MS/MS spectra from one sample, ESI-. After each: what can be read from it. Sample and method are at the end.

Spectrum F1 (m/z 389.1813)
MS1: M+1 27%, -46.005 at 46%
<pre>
53.791=12.56%
59.014=100.00% <C2H3O2->
72.691=12.44%
87.009=30.30% <C3H3O3->
108.612=13.17%
118.238=14.31%
264.222=14.32%
370.630=13.00%
</pre>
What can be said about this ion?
Tentative composition C18H29O9-. It comes off at 1.1 min. Energy setting: 30.

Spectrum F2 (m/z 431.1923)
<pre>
59.014=100.00% <C2H3O2->
73.017=23.05%
87.009=61.57% <C3H3O3->
183.173=30.25%
236.903=21.02%
282.996=24.01%
309.713=22.67%
</pre>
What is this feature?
Composition C20H31O10-; not identified further. A better scan would help confirm this. The spectrum may be mixed. It comes off at 1.1 min. Energy setting: 30.

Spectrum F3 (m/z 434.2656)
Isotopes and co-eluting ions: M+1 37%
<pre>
59.014=6.66% <C2H3O2->
61.988=4.39%
284.973=6.34%
285.975=11.10%
374.245=100.00% <C21H32N3O3- loss of C2H4O2>
</pre>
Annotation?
Likely formula C21H33N3O3 ([M+CH3COO]-, ion C23H36N3O5-). Likely class: Benzene and substituted derivatives. It comes off at 1.1 min. Energy setting: 30.
Ranked candidates for C21H33N3O3 [M+CH3COO]-: CC(C)(C)C(=O)Nc1cc(NC(=O)C(C)(C)C)cc(NC(=O)C(C)(C)C)c1 49% | N-[3,5-bis(3-methylbutanoylamino)phenyl]-3-methylbutanamide, CC(C)CC(=O)Nc1cc(NC(=O)CC(C)C)cc(NC(=O)CC(C)C)c1 4% | other 47%

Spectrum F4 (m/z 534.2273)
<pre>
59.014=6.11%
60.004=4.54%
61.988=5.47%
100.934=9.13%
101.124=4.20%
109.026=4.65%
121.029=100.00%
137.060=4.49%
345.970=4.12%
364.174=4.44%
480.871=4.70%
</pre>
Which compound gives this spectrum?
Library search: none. Formula: undetermined. It comes off at 1.1 min. Energy setting: 30.

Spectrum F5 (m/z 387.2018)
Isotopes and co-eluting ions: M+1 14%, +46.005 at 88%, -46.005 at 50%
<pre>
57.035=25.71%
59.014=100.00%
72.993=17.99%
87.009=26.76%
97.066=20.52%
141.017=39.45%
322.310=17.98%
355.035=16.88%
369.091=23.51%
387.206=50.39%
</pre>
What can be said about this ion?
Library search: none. Formula: undetermined. It comes off at 1.1 min. Energy setting: 30.

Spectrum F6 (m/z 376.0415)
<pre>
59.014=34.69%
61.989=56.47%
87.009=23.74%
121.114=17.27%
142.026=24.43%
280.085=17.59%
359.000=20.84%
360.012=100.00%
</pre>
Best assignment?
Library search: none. Tentative formulas, best first: C15H10N3O9- (72% of fragment height). Assuming C15H10N3O9-: main product ions: 142.026 C4H4N3O3-, 87.009 C3H3O3-, 59.014 C2H3O2-. The spectrum may be mixed. It comes off at 1.1 min. Energy setting: 30.

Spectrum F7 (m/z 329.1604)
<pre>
59.014=100.00% <C2H3O2->
63.016=18.55%
65.960=18.33%
81.923=20.79%
87.008=41.14% <C3H3O3->
89.025=23.39% <C3H5O3->
143.071=54.49% <C7H11O3- loss of C9H14O4>
234.172=25.34%
252.059=20.31%
266.181=20.83%
287.149=43.12%
295.230=20.58%
311.224=28.34%
329.161=91.31% <precursor>
</pre>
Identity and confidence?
Tentative composition C16H25O7-. A better scan would help confirm this. The spectrum may be mixed. It comes off at 1.1 min. Energy setting: 30.

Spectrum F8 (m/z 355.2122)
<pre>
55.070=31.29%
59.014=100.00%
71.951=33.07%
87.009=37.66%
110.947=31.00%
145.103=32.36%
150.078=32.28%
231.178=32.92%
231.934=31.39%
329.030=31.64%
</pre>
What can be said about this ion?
Tentative composition C19H31O6-. The spectrum may be mixed. It comes off at 1.1 min. Energy setting: 30.

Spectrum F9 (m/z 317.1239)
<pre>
57.034=12.34% <C3H5O->
59.014=100.00% <C2H3O2->
73.029=13.81% <C3H5O2->
87.009=27.69% <C3H3O3->
99.045=31.84% <C5H7O2->
113.061=16.78% <C6H9O2->
123.138=7.80%
141.017=11.71%
143.071=9.53% <C7H11O3- loss of C7H10O5>
229.159=94.73%
234.975=9.17%
235.975=24.83%
257.140=16.27%
273.150=44.56%
</pre>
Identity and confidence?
Tentative composition C14H21O8-. A better scan would help confirm this. The spectrum may be mixed. It comes off at 1.1 min. Energy setting: 30.

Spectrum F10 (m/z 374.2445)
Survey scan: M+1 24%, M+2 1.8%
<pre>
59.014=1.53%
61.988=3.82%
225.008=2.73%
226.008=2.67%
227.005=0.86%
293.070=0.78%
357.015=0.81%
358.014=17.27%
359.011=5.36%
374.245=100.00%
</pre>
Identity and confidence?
Reads as magnesium adduct ion (MgC17H38N2O3S-). It comes off at 1.1 min. Energy setting: 30.

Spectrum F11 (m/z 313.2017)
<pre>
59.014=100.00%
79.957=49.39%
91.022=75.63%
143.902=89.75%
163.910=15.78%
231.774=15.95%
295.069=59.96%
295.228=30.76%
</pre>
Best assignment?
Tentative composition C17H29O5-. A better scan would help confirm this. Some main peaks are unassigned, so the spectrum may be mixed. The spectrum may be mixed. It comes off at 1.1 min. Energy setting: 30.

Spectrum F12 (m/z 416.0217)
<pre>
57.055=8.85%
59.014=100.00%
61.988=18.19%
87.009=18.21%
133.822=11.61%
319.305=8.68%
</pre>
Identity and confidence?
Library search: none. Tentative formulas, best first: C14H14N3O8S2- (67% of fragment height); C13H10N3O13- (67% of fragment height). The spectrum may be mixed. It comes off at 1.1 min. Energy setting: 30.

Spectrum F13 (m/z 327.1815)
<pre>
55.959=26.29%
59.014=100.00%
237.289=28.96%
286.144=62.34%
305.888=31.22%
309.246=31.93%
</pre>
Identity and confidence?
Tentative composition C17H27O6-. A better scan would help confirm this. The spectrum may be mixed. It comes off at 1.1 min. Energy setting: 30.

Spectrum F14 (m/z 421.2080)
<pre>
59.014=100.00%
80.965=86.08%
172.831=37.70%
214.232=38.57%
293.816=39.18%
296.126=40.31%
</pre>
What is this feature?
Tentative composition C19H33O10-. This ion alone may not settle the call. Some main peaks are unassigned, so the spectrum may be mixed. The spectrum may be mixed. It comes off at 1.1 min. Energy setting: 30.

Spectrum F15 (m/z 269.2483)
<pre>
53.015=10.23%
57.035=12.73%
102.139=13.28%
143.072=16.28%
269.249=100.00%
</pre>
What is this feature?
Composition C17H33O2-; not identified further. A better scan would help confirm this. The spectrum may be mixed. It comes off at 1.1 min. Energy setting: 30.

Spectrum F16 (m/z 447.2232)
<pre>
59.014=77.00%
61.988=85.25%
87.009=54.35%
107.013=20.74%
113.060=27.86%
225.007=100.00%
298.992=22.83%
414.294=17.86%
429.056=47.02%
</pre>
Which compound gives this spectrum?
Tentative composition C21H35O10-. A better scan would help confirm this. Some main peaks are unassigned, so the spectrum may be mixed. The spectrum may be mixed. It comes off at 1.1 min. Energy setting: 30.

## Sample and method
Organism or sample type: Caenorhabditis elegans
Instrument: Thermo Orbitrap ID-X Tribrid
Study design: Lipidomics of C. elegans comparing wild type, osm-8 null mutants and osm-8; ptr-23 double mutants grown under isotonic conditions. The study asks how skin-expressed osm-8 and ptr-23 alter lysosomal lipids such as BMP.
Run details: method: negative mode lipidomics, C18; medium: NGM plates with OP50, 51 mM NaCl; genotype: osm-8(dr170) mutant; time: day 1 adult; material: whole worms (day 1 adults)
Data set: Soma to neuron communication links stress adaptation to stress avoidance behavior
